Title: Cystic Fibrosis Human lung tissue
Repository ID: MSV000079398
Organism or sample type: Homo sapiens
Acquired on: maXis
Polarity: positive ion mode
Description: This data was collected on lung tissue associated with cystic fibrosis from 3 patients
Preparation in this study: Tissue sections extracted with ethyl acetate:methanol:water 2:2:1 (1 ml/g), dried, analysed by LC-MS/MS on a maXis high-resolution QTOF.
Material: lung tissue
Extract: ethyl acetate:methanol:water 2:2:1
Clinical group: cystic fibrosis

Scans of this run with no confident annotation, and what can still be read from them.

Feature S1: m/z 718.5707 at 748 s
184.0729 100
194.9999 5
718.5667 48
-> Probably PC O-32:1, C40H80NO7P, as [M+H]+. Estimated probability 0.82.

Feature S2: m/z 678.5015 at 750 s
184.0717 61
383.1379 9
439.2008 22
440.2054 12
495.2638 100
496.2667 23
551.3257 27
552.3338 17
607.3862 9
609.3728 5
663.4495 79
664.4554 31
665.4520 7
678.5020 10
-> Ion formula C36H73NO8P+; adduct and structure open. Much of the strong signal is not assigned to this ion.

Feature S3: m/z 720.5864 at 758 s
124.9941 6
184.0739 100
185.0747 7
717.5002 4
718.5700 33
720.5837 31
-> Likely formula C40H82NO7P ([M+H]+, ion C40H83NO7P+). Estimated probability 0.75.

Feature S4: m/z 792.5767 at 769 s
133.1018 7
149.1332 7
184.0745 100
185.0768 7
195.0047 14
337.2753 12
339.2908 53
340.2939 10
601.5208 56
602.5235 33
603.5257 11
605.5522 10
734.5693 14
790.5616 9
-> Ion formula probably C42H83NO10P+. Likely class: Glycerophospholipids. This scan alone may not settle the call. Estimated probability 0.88.
Peak formulas, by exact mass: 133.1018: C10H13+; 149.1332: C11H17+; 195.0047: C5H8O6P+; 337.2753: C21H37O3+; 339.2908: C21H39O3+; 601.5208: C39H69O4+ (loss of C3H14NO6P); 602.5235: C35H73NO4P+ (loss of C7H10O6); 605.5522: C39H73O4+ (loss of C3H10NO6P); 734.5693: C40H81NO8P+ (loss of C2H2O2)

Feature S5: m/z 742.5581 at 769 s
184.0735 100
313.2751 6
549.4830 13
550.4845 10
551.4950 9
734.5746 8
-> Candidate ion formulas, none certain: C38H81NO10P+ (score 0.09, explains 89%).

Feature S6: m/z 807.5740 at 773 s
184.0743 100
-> Probably PC 38:6, C46H80NO8P, as [M+H]+. The selected precursor is its M+1 isotope peak. Estimated probability 0.79.

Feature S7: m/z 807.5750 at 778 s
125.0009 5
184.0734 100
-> Probably PC 38:6, C46H80NO8P, as [M+H]+. The selected precursor is its M+1 isotope peak. Estimated probability 0.88.

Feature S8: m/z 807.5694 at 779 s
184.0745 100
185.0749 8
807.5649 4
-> Probably PC 38:6, C46H80NO8P, as [M+H]+. The selected precursor is its M+1 isotope peak. Estimated probability 0.85.

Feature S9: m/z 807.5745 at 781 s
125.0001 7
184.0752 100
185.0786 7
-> Probably PC 38:6, C46H80NO8P, as [M+H]+. The selected precursor is its M+1 isotope peak. Estimated probability 0.88.

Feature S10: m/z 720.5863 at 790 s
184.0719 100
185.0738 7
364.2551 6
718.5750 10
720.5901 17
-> Probably PC O-32:0, C40H82NO7P, as [M+H]+. This scan alone may not settle the call. Estimated probability 0.82.

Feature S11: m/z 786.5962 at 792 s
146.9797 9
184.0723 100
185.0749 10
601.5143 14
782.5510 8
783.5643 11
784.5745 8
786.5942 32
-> Ion formula probably C44H85NO8P+. This scan alone may not settle the call. Estimated probability 0.72.
Peak formulas, by exact mass: 601.5143: C39H69O4+ (loss of C5H16NO4P); 786.5942: precursor

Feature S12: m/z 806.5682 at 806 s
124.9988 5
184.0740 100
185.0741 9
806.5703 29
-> Likely formula C46H80NO8P ([M+H]+, ion C46H81NO8P+). Likely class: Glycerophospholipids. This scan alone may not settle the call. Estimated probability 0.78.

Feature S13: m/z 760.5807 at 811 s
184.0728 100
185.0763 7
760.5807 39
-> Likely formula C42H82NO8P ([M+H]+, ion C42H83NO8P+). This scan alone may not settle the call. Estimated probability 0.70.

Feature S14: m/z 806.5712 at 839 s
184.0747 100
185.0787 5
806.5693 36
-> Likely formula C46H80NO8P ([M+H]+, ion C46H81NO8P+). Likely class: Glycerophospholipids. Estimated probability 0.88.

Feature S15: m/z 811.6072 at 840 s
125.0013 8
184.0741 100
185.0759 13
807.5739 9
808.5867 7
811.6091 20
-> Probably PC 38:4, C46H84NO8P, as [M+H]+. The selected precursor is its M+1 isotope peak. Estimated probability 0.75.

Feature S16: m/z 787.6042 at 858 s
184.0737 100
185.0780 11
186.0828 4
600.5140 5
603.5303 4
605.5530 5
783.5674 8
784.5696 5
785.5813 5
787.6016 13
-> Ion formula C44H85NO8P+; adduct and structure open. Likely class: Glycerophospholipids. The selected precursor is its M+1 isotope peak. Estimated probability 0.91.

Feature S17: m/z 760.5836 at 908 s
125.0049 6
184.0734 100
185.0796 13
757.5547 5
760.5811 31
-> Likely formula C42H82NO8P ([M+H]+, ion C42H83NO8P+). Likely class: Glycerophospholipids. This scan alone may not settle the call. Estimated probability 0.85.

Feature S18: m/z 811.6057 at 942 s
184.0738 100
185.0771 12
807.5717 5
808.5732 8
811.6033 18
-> Probably PC 38:4, C46H84NO8P, as [M+H]+. The selected precursor is its M+1 isotope peak. Estimated probability 0.87.

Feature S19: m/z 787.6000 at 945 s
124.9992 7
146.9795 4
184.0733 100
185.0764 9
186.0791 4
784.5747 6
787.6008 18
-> Ion formula probably C43H84N2O8P+. Another ion of the same compound would help confirm this. Estimated probability 0.68.

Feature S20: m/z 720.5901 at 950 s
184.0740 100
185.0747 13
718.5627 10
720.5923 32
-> Likely formula C40H82NO7P ([M+H]+, ion C40H83NO7P+). Likely class: Glycerophospholipids. Estimated probability 0.87.

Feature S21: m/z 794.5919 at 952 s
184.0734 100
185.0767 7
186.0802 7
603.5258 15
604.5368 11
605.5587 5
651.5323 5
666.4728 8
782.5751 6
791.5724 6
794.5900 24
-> Ion formula probably C42H85NO10P+. Likely class: Glycerophospholipids. Estimated probability 0.65.
Peak formulas, by exact mass: 605.5587: C36H78O4P+ (loss of C6H7NO6); 651.5323: C36H76O7P+ (loss of C6H9NO3); 666.4728: C34H69NO9P+ (loss of C8H16O); 794.5900: precursor

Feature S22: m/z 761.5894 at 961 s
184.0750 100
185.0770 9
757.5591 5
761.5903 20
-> Probably PC 34:1, C42H82NO8P, as [M+H]+. The selected precursor is its M+1 isotope peak. Estimated probability 0.77.

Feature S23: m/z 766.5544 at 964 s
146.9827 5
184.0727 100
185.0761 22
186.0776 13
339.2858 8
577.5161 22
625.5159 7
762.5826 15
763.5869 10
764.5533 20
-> Likely formula C40H80NO10P ([M+H]+, ion C40H81NO10P+). Likely class: Glycerophospholipids. This scan alone may not settle the call. Estimated probability 0.80.
Peak formulas, by exact mass: 625.5159: C34H74O7P+ (loss of C6H7NO3)

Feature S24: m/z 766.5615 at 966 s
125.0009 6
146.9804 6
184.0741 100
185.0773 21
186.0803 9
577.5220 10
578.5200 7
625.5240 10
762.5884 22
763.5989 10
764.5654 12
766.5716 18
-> Likely formula C40H80NO10P ([M+H]+, ion C40H81NO10P+). Likely class: Glycerophospholipids. This scan alone may not settle the call. Estimated probability 0.78.
Peak formulas, by exact mass: 577.5220: C37H69O4+ (loss of C3H12NO6P)

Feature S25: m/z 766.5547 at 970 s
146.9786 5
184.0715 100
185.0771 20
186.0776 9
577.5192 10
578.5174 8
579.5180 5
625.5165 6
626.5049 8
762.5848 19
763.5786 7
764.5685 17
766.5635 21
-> Ion formula probably C40H81NO10P+. Likely class: Glycerophospholipids. This scan alone may not settle the call. Estimated probability 0.82.
Peak formulas, by exact mass: 577.5192: C37H69O4+ (loss of C3H12NO6P); 578.5174: C36H68NO4+ (loss of C4H13O6P); 625.5165: C34H74O7P+ (loss of C6H7NO3); 766.5635: precursor

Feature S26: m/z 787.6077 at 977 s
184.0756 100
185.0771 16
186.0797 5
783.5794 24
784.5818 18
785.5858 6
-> Ion formula probably C44H85NO8P+. The selected precursor is its M+1 isotope peak. Estimated probability 0.81.

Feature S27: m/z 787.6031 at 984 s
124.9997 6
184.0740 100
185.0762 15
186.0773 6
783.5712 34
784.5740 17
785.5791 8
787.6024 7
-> Likely formula C43H80NO8P ([M+NH4]+, ion C43H84N2O8P+). This scan alone may not settle the call. Estimated probability 0.72.

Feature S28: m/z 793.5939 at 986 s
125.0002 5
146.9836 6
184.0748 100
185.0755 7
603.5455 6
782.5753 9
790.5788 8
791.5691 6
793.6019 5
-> Probably PC O-38:6, C46H82NO7P, as [M+H]+. The selected precursor is its M+1 isotope peak. Estimated probability 0.74.

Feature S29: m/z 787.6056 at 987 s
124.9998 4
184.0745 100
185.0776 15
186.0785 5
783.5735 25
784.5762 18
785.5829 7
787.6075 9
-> Ion formula C44H85NO8P+; adduct and structure open. Likely class: Glycerophospholipids. The selected precursor is its M+1 isotope peak. Estimated probability 0.95.
